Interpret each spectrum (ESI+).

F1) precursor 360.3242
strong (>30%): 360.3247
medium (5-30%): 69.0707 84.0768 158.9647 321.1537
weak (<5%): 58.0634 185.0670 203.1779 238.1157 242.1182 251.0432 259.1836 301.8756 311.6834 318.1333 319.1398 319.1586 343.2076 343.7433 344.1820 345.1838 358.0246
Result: The ion is C22H43NNaO+. This ion alone may not settle the call. It comes off at 3.8 min.

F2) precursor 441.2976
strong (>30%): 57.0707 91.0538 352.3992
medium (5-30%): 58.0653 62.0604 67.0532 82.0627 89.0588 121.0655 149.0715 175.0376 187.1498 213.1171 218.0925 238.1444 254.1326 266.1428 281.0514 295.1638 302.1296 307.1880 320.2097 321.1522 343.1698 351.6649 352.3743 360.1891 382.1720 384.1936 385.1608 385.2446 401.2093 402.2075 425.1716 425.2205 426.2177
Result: Fragments with one fitting formula: 91.0538 C7H7+, 62.0604 C2H8NO+, 58.0653 C3H8N+. Often a marker: 91.0538 (benzyl or tropylium); isomers are possible. It comes off at 3.8 min.

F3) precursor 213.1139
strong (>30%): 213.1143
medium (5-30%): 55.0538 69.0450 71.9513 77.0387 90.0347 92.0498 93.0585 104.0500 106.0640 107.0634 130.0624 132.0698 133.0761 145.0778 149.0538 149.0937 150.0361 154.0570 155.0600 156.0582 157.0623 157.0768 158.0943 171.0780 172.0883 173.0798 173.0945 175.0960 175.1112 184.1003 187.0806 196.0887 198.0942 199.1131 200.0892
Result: Best ion formula, uncertain: C12H13N4+. It comes off at 3.9 min.

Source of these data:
Organism or sample type: Mus musculus
This injection: material: gastric antrum isolated glands; method: lipidomics CSH positive MS/MS
Project: Metabolomics Workbench ST000354 - GNPS - Metabolite comparison of mouse gastric tissue and glands
